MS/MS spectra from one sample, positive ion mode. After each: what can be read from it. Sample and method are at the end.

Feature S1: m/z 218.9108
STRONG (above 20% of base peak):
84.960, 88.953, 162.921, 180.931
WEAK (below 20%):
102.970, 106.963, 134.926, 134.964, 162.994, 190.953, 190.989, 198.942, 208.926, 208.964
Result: Likely inorganic or metal-containing ion. Eluted at 0.8 min.

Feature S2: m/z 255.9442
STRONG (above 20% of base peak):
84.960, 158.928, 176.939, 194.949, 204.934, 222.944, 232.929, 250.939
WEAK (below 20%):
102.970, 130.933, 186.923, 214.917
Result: Likely inorganic or metal-containing ion. Eluted at 0.8 min.

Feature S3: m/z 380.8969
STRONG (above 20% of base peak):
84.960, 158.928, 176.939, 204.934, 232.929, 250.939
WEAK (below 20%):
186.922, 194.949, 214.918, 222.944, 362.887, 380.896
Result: Likely inorganic or metal-containing ion. Eluted at 0.8 min.

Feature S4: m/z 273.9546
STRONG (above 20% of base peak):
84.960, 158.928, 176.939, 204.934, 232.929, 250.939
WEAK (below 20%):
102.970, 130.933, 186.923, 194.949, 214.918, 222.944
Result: Likely inorganic or metal-containing ion. Eluted at 0.9 min.

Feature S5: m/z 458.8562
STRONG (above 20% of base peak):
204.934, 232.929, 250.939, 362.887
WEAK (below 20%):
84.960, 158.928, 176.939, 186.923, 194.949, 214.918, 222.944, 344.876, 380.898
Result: Likely inorganic or metal-containing ion. Eluted at 0.9 min.

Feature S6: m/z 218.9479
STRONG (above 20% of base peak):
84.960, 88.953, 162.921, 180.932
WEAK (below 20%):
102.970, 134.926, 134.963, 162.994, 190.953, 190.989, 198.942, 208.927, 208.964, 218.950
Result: Likely inorganic or metal-containing ion. Eluted at 0.9 min.

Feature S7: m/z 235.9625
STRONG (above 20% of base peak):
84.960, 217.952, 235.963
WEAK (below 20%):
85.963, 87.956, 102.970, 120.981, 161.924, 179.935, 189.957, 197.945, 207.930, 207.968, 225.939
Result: Likely inorganic or metal-containing ion. Eluted at 0.9 min.

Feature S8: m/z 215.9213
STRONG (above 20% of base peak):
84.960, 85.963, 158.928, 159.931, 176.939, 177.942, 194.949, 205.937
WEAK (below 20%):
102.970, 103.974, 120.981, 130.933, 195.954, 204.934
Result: Likely inorganic or metal-containing ion. Eluted at 0.9 min.

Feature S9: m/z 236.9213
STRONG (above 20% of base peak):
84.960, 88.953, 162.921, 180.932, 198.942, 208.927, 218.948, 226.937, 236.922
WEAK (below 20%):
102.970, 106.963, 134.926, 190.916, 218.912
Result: Likely inorganic or metal-containing ion. Eluted at 0.9 min.

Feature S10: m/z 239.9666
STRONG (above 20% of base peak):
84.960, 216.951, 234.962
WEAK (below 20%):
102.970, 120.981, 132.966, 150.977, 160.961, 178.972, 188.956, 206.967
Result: Likely inorganic or metal-containing ion. Eluted at 0.9 min.

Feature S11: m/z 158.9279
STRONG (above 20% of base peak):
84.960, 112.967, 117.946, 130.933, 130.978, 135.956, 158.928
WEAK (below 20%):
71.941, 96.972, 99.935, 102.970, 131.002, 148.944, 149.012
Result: Likely inorganic or metal-containing ion. Eluted at 0.9 min.

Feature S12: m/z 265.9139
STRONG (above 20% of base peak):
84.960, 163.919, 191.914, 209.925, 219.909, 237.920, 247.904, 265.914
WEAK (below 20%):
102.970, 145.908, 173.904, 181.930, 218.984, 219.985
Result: Precursor loses H2O to 247.904, CO to 237.920, CH2O2 to 219.909, C2H2O3 to 191.914. Formula: undetermined. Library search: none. Eluted at 0.9 min.

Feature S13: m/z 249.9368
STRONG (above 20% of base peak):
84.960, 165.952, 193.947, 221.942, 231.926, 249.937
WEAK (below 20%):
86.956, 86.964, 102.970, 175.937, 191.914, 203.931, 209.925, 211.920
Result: Likely inorganic or metal-containing ion. Eluted at 0.9 min.

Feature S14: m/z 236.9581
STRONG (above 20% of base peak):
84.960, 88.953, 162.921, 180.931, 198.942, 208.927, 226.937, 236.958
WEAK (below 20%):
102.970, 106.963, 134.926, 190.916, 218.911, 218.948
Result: Likely inorganic or metal-containing ion. Eluted at 0.9 min.

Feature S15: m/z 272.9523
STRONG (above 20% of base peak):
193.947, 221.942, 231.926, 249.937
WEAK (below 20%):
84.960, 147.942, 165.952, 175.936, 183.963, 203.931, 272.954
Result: Likely inorganic or metal-containing ion. Eluted at 0.9 min.

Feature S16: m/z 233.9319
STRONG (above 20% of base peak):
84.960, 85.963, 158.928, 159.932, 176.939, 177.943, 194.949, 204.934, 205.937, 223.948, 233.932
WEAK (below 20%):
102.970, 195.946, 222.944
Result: Likely inorganic or metal-containing ion. Eluted at 0.9 min.

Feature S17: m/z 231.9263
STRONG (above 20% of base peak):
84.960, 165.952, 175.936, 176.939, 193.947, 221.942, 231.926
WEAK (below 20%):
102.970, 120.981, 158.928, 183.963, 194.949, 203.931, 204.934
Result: Likely inorganic or metal-containing ion. This scan alone may not settle the call. Eluted at 0.9 min.

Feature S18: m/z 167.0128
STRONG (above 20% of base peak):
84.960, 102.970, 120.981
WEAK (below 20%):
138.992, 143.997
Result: Likely inorganic or metal-containing ion. Eluted at 0.9 min.

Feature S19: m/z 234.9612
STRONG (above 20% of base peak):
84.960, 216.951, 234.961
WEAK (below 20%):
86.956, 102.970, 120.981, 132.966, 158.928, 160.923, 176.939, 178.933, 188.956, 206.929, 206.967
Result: Likely inorganic or metal-containing ion. Eluted at 0.9 min.

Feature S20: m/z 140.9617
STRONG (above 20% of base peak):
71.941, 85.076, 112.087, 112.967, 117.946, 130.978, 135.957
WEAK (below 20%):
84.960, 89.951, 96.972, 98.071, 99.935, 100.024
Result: Likely inorganic or metal-containing ion. Eluted at 1.0 min.

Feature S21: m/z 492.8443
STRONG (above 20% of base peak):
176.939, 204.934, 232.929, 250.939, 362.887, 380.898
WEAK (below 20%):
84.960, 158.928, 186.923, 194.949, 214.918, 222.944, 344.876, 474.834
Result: Likely inorganic or metal-containing ion. Eluted at 1.0 min.

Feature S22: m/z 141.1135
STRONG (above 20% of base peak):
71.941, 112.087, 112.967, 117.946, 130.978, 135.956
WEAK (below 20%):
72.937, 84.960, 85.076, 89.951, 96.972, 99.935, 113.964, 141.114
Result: The ion is C6H13N4+. Much of the strong signal is not assigned to this ion. Eluted at 1.0 min.

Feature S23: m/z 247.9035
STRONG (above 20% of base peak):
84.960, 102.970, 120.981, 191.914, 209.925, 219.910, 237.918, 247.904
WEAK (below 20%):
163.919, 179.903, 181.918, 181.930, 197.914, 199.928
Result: Likely inorganic or metal-containing ion. Eluted at 1.0 min.

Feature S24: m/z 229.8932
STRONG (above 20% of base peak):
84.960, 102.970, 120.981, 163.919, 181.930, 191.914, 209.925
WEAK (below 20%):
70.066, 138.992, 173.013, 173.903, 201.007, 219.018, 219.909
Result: Likely inorganic or metal-containing ion. Eluted at 1.0 min.

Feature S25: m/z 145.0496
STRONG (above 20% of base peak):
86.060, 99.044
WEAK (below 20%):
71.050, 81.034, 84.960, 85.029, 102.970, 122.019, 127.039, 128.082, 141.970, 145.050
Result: Ion formula probably C6H9O4+. Much of the strong signal is not assigned to this ion. Eluted at 1.0 min.

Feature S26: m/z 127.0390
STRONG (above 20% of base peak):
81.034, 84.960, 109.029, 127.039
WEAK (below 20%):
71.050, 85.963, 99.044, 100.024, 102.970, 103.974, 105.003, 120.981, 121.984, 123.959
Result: The ion is C6H7O3+. Eluted at 1.0 min.

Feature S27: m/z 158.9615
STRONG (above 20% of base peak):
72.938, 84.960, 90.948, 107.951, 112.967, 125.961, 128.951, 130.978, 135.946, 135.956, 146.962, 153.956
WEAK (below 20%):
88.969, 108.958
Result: Likely inorganic or metal-containing ion. Eluted at 1.0 min.

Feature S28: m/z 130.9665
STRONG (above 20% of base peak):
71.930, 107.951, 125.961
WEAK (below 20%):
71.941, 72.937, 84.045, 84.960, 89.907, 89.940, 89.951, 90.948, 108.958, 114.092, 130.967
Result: Likely inorganic or metal-containing ion. Eluted at 1.0 min.

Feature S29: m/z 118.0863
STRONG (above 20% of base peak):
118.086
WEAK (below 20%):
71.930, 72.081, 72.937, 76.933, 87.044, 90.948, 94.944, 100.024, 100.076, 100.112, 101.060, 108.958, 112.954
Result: The ion is C5H12NO2+. Eluted at 1.0 min.

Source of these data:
Study organism: Solanum lycopersicum
Acquired on: Q Exactive
Sample metadata: method: Scherzo column, positive ESI, Q Exactive; extract: methanol-water (1:1); material: soil
Title: Tomato Endophyte Positive Mode
Accession: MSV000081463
